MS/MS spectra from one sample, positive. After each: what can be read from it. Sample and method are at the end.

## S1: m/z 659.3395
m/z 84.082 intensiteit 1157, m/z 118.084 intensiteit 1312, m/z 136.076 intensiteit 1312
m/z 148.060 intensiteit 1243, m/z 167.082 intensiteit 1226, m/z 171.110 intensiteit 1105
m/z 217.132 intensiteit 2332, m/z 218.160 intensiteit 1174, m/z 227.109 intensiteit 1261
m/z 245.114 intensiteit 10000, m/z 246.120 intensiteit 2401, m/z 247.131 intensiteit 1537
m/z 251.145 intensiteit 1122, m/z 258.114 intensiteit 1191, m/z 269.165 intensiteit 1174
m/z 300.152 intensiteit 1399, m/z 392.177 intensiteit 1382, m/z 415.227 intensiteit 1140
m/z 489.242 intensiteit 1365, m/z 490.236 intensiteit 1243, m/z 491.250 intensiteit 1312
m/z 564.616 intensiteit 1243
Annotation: By mass alone: 84.082 C5H10N+. Formula: undetermined. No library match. RT = 3.4 min

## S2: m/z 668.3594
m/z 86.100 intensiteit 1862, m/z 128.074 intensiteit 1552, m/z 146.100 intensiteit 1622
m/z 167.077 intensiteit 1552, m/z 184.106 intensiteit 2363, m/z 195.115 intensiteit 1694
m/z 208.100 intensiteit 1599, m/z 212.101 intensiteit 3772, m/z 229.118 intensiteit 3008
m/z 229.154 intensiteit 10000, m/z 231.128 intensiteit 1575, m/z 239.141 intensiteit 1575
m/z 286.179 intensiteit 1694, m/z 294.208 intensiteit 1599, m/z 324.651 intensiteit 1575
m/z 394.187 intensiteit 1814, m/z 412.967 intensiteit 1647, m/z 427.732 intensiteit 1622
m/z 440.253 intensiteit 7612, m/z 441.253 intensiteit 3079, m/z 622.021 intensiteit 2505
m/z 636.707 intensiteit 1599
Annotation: Likely formula C30H49N7O10 ([M+H]+, ion C30H50N7O10+). Class: Peptidomimetics. This scan alone may not settle the call. RT = 3.6 min.
Peaks: 229.118 C10H17N2O4+ | 229.154 C11H21N2O3+ | 294.208 C17H28NO3+

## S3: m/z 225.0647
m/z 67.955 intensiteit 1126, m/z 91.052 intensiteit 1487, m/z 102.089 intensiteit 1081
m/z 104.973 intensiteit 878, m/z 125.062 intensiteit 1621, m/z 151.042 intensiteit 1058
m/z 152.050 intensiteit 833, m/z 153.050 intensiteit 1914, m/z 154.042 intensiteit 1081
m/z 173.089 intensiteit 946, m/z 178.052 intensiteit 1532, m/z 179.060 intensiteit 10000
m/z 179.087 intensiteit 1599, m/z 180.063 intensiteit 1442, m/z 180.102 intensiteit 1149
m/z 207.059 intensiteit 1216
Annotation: Tentatively phenazine-1-carboxylic acid, O=C(O)c1cccc2nc3ccccc3nc12 or a related isomer (C13H8N2O2, [M+H]+). Class: Diazanaphthalenes. RT = 3.7 min.
Ranked candidates for C13H8N2O2 [M+H]+: phenazine-1-carboxylic acid, O=C(O)c1cccc2nc3ccccc3nc12: 0.39 | not listed: 0.61
Peaks: 152.050 C11H6N+ | 179.060 C12H7N2+

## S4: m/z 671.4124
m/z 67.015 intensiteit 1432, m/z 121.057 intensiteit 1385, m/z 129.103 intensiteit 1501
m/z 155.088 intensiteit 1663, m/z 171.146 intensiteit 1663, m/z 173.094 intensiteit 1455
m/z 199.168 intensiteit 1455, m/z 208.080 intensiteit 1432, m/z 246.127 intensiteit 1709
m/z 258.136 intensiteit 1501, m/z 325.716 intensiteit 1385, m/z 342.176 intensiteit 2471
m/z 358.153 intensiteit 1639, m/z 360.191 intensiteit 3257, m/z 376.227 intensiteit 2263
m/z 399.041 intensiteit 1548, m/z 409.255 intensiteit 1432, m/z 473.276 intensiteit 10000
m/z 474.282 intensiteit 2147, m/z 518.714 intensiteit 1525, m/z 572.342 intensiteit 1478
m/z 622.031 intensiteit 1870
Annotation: Best ion formula, uncertain: C35H55N6O7+. This scan alone may not settle the call. RT = 4.2 min.
Ranked candidates: CC(C)CC(NC(=O)C(Cc1ccccc1)NC(=O)C1CCCN1C(=O)C1CCCN1C(=O)C(NC(=O)C(N)C(C)C)C(C)C)C(=O)O as [M+H]+: 0.10 | CCC(C)C(NC(=O)C(CC(C)C)NC(=O)C(Cc1ccc(O)cc1)NC(=O)C(NC(=O)C(N)Cc1ccccc1)C(C)C)C(=O)O as [M+NH4]+: 0.03 | not listed: 0.87
Peaks: 129.103 C6H13N2O+ | 246.127 C18H16N+ | 342.176 C14H24N5O5+ | 360.191 C19H26N3O4+ | 376.227 C25H30NO2+ | 474.282 C27H40NO6+ | 572.342 C30H46N5O6+

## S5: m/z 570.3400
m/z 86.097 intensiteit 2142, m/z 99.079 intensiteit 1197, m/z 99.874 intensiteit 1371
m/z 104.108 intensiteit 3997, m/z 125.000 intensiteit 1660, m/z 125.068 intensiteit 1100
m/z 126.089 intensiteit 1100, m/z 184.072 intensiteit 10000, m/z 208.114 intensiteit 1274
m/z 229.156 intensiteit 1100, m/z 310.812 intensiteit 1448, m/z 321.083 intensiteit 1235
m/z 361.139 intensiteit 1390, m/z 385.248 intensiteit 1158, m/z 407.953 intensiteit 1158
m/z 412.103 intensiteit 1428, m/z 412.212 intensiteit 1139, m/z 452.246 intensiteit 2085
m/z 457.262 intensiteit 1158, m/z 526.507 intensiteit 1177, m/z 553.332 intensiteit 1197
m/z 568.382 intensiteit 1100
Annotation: By mass alone: 104.108 C5H14NO+, 86.097 C5H12N+. Possible markers: 104.108 (choline). Formula: undetermined. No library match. RT = 4.3 min

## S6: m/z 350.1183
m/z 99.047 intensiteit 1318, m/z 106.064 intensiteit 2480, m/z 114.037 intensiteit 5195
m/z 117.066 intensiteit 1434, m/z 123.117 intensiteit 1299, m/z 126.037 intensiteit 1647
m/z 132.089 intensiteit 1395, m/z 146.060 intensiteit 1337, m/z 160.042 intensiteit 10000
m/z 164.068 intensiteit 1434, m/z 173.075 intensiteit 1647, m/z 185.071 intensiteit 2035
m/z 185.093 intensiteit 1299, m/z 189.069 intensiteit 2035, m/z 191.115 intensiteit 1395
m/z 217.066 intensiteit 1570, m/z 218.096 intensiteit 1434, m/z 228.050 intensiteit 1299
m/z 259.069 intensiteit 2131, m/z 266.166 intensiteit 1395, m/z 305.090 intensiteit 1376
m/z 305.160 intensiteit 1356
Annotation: Tentatively Ampicillin, CC1(C)SC2C(NC(=O)C(N)c3ccccc3)C(=O)N2C1C(=O)O or a related isomer (C16H19N3O4S, [M+H]+). Class: Lactams. RT = 4.4 min.
Ranked candidates for C16H19N3O4S [M+H]+: Ampicillin, CC1(C)SC2C(NC(=O)C(N)c3ccccc3)C(=O)N2C1C(=O)O: 0.58 | Penicillin T, CC1(C)SC2C(NC(=O)Cc3ccc(N)cc3)C(=O)N2C1C(=O)O: 0.03 | not listed: 0.39
Peaks: 106.064 C7H8N+ | 114.037 C5H8NS+ | 117.066 C4H9N2O2+ | 123.117 C9H15+ | 126.037 C6H8NS+ | 146.060 C9H8NO+ | 160.042 C6H10NO2S+ | 173.075 C7H13N2OS+ | 185.071 C11H9N2O+ | 185.093 C8H13N2O3+ | 218.096 C8H16N3O2S+

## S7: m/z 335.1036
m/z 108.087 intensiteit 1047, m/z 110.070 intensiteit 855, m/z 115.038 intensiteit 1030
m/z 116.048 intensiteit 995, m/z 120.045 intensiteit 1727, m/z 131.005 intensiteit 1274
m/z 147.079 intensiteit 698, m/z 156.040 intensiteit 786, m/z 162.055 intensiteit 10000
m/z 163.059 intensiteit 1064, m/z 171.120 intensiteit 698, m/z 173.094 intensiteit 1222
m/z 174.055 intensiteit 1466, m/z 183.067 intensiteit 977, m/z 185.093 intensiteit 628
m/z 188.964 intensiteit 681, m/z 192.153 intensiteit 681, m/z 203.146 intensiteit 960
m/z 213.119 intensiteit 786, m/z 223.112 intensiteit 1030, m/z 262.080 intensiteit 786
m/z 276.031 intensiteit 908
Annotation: [M+H]+ of C19H14N2O4; best candidate, uncertain: O=c1[nH]c2ccccc2c(O)c1Cc1c(O)c2ccccc2[nH]c1=O. This scan alone may not settle the call. RT = 5.7 min.
Ranked candidates for C19H14N2O4 [M+H]+: O=c1[nH]c2ccccc2c(O)c1Cc1c(O)c2ccccc2[nH]c1=O: 0.51 | not listed: 0.49
Peaks: 115.038 C5H7O3+ | 120.045 C7H6NO+ | 162.055 C9H8NO2+ | 174.055 C10H8NO2+ | 223.112 C16H15O+

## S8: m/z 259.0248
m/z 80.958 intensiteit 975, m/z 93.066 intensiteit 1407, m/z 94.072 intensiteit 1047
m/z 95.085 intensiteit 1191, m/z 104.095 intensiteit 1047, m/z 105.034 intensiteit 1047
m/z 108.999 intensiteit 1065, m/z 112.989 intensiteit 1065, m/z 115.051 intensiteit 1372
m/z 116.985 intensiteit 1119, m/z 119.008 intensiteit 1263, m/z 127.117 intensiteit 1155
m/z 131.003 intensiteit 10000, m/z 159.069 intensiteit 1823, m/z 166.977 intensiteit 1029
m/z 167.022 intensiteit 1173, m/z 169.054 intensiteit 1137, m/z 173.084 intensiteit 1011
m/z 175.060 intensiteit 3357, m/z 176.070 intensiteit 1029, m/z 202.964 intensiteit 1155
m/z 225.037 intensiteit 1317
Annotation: Neutral losses: H2S to 225.037. Formula: undetermined. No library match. RT = 6.0 min

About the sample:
Organism listed for the study: Homo sapiens
MS platform: maXis
Preparation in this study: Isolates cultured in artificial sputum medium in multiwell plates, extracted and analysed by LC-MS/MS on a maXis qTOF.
Material: culture
Medium: artificial sputum medium
Project: CF Strains ASM Media
Repository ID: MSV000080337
